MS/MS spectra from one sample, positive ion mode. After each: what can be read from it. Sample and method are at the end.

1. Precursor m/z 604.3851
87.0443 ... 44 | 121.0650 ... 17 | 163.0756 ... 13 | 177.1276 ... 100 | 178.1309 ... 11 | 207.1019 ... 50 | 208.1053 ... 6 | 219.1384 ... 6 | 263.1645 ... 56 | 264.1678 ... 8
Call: [M+NH4]+ of C34H50O8, probably Cc1cc(CCC(=O)OCCOCCOCCOC(=O)CCc2cc(C)c(O)c(C(C)(C)C)c2)cc(C(C)(C)C)c1O. Likely class: Benzene and substituted derivatives. RT 6.0 min.
Possible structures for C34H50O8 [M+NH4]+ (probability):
  Cc1cc(CCC(=O)OCCOCCOCCOC(=O)CCc2cc(C)c(O)c(C(C)(C)C)c2)cc(C(C)(C)C)c1O, p=85%
  other, p=15%
Peak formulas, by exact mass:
  87.0443 C4H7O2+
  121.0650 C8H9O+
  163.0756 C10H11O2+
  177.1276 C12H17O+
  207.1019 C12H15O3+
  219.1384 C14H19O2+
  263.1645 C16H23O3+

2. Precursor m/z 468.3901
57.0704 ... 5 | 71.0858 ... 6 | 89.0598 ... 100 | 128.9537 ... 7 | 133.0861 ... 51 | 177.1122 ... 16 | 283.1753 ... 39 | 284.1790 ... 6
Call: Ion C24H54NO7+, likely [M+NH4]+ of C24H50O7; structure open. RT 5.9 min.
Possible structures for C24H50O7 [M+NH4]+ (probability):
  Hexaethylene glycol monododecyl ether, CCCCCCCCCCCCOCCOCCOCCOCCOCCOCCO, p=38%
  CCCCCCCCCCC(C)OCCOCCOCCOCCOCCOCCO (in silico), p=5%
  other, p=57%
Peak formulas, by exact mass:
  57.0704 C4H9+
  71.0858 C5H11+
  283.1753 C12H27O7+

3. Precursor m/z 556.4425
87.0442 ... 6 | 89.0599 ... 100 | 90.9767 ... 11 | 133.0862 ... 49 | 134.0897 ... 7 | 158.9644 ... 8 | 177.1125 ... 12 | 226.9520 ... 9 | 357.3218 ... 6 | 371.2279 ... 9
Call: [M+NH4]+ of C28H58O9; probably Octaethylene glycol monododecyl ether, CCCCCCCCCCCCOCCOCCOCCOCCOCCOCCOCCOCCO or a near isomer. Likely class: Organooxygen compounds. RT 5.9 min.
Possible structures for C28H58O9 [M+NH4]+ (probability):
  Octaethylene glycol monododecyl ether, CCCCCCCCCCCCOCCOCCOCCOCCOCCOCCOCCOCCO, p=71%
  other, p=29%
Peak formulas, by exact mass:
  87.0442 C4H7O2+
  89.0599 C4H9O2+
  133.0862 C6H13O3+
  177.1125 C8H17O4+
  371.2279 C16H35O9+

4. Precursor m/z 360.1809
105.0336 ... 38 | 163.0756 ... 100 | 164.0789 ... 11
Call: Tentatively Di(propylene glycol) dibenzoate, CC(COCC(C)OC(=O)c1ccccc1)OC(=O)c1ccccc1 (C20H22O5, [M+NH4]+). RT 6.0 min.
Possible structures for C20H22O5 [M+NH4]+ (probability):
  Di(propylene glycol) dibenzoate, CC(COCC(C)OC(=O)c1ccccc1)OC(=O)c1ccccc1, p=63%
  2-(2-benzoyloxypropoxy)propyl benzoate, CC(COC(=O)c1ccccc1)OCC(C)OC(=O)c1ccccc1, p=14%
  2-(1-benzoyloxypropan-2-yloxy)propyl benzoate, CC(COC(=O)c1ccccc1)OC(C)COC(=O)c1ccccc1, p=6%
  3-(3-benzoyloxypropoxy)propyl benzoate, O=C(OCCCOCCCOC(=O)c1ccccc1)c1ccccc1, p=4%
  other, p=13%
Peak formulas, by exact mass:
  105.0336 C7H5O+
  163.0756 C10H11O2+

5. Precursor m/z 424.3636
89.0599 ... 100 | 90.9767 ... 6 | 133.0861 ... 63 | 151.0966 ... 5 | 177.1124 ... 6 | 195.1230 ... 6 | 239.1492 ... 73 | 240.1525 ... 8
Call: [M+NH4]+ of C22H46O6; probably Laureth-5, CCCCCCCCCCCCOCCOCCOCCOCCOCCO or a near isomer. Likely class: Organooxygen compounds. RT 5.8 min.
Possible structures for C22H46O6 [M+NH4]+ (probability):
  Laureth-5, CCCCCCCCCCCCOCCOCCOCCOCCOCCO, p=49%
  CCCCCCCCCCC(C)OCCOCCOCCOCCOCCO, p=17%
  CCCCCCCCCC(CC)OCCOCCOCCOCCOCCO, p=9%
  CCCCCCCC(CCCC)OCCOCCOCCOCCOCCO, p=4%
  other, p=21%
Peak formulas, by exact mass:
  151.0966 C6H15O4+
  195.1230 C8H19O5+
  239.1492 C10H23O6+

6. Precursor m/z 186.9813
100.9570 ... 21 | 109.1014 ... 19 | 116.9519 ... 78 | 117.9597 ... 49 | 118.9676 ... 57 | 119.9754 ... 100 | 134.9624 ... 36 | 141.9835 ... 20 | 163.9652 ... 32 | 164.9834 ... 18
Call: Reads as inorganic or metal-containing ion. RT 5.8 min.

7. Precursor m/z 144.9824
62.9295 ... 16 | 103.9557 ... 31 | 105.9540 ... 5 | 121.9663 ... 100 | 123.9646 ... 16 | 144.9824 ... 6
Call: Reads as inorganic or metal-containing ion. RT 5.8 min.

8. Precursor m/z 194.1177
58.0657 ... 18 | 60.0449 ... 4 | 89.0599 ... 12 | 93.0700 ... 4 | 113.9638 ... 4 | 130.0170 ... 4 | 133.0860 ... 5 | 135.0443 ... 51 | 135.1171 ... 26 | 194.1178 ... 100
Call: Tentative composition C11H16NO2+. RT 5.8 min.
Possible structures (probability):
  (3-carboxyphenyl)methyl-trimethylazanium, C[N+](C)(C)Cc1cccc(C(=O)O)c1 as [M]+, p=30%
  (4-carboxyphenyl)methyl-trimethylazanium, C[N+](C)(C)Cc1ccc(C(=O)O)cc1 as [M]+, p=17%
  1,3-Benzodioxolylbutanamine, CCC(N)Cc1ccc2c(c1)OCO2 as [M+H]+, p=7%
  other, p=46%
Peak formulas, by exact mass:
  58.0657 C3H8N+
  60.0449 C2H6NO+
  93.0700 C7H9+
  135.0443 C8H7O2+ (C3H9N lost)
  135.1171 C10H15+ (CHNO2 lost)
  194.1178 precursor

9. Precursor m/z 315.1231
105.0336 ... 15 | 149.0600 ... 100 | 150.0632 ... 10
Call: [M+H]+ of C18H18O5, probably Diethylene glycol dibenzoate, O=C(OCCOCCOC(=O)c1ccccc1)c1ccccc1. RT 5.9 min.
Possible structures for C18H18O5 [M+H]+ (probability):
  Diethylene glycol dibenzoate, O=C(OCCOCCOC(=O)c1ccccc1)c1ccccc1, p=84%
  other, p=16%
Peak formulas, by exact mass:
  105.0336 C7H5O+ benzoyl
  149.0600 C9H9O2+

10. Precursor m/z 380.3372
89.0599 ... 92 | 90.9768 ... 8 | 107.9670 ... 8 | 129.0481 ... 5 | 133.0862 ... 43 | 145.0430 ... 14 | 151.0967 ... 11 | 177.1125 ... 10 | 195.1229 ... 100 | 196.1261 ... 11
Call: [M+NH4]+ of C20H42O5; a weak lead is 3,6,9,12-Tetraoxatetracosan-1-ol, CCCCCCCCCCCCOCCOCCOCCOCCO or something close to it. Likely class: Organooxygen compounds. RT 5.8 min.
Possible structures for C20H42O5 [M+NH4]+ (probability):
  3,6,9,12-Tetraoxatetracosan-1-ol, CCCCCCCCCCCCOCCOCCOCCOCCO, p=68%
  2-[2-[2-(2-dodecan-2-yloxyethoxy)ethoxy]ethoxy]ethanol, CCCCCCCCCCC(C)OCCOCCOCCOCCO, p=9%
  2-[2-[2-(2-dodecan-3-yloxyethoxy)ethoxy]ethoxy]ethanol, CCCCCCCCCC(CC)OCCOCCOCCOCCO, p=6%
  other, p=17%
Peak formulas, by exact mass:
  151.0967 C6H15O4+
  195.1229 C8H19O5+

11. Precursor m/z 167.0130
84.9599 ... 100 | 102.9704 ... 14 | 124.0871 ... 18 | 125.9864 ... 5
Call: Reads as calcium adduct ion (CaC5H7N2O2+). RT 5.9 min.

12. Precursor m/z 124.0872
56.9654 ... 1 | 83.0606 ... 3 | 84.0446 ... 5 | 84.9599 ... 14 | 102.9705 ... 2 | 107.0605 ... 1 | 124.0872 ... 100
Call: Tentative composition C6H10N3+. The call may need more than this one scan. RT 5.9 min.

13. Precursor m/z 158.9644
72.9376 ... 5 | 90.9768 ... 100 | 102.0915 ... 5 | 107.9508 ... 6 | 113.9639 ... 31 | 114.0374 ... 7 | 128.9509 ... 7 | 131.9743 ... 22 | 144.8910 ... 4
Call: Reads as inorganic or metal-containing ion. RT 5.8 min.

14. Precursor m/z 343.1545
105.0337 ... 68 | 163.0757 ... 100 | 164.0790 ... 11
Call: Tentatively Di(propylene glycol) dibenzoate, CC(COCC(C)OC(=O)c1ccccc1)OC(=O)c1ccccc1 (C20H22O5, [M+H]+). Likely class: Benzene and substituted derivatives. RT 5.8 min.
Possible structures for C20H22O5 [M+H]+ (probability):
  Di(propylene glycol) dibenzoate, CC(COCC(C)OC(=O)c1ccccc1)OC(=O)c1ccccc1, p=61%
  2-(2-benzoyloxypropoxy)propyl benzoate, CC(COC(=O)c1ccccc1)OCC(C)OC(=O)c1ccccc1, p=11%
  3-(3-benzoyloxypropoxy)propyl benzoate, O=C(OCCCOCCCOC(=O)c1ccccc1)c1ccccc1, p=10%
  2-(1-benzoyloxypropan-2-yloxy)propyl benzoate, CC(COC(=O)c1ccccc1)OC(C)COC(=O)c1ccccc1, p=9%
  other, p=9%
Peak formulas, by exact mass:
  105.0337 C7H5O+
  163.0757 C10H11O2+

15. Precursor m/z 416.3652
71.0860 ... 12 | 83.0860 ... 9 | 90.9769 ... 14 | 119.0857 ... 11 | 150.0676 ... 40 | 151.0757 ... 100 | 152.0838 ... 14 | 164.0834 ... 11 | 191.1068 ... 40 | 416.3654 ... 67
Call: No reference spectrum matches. Formula: undetermined. Low-mass fragments fit 119.0857 C9H11+, 83.0860 C6H11+, 71.0860 C5H11+. RT 5.9 min.

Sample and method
MS platform: Q Exactive
Run type: blank
Method: C18 positive mode DDA Q Exactive
Title: Maternal Infant Mouse Antibiotics
MassIVE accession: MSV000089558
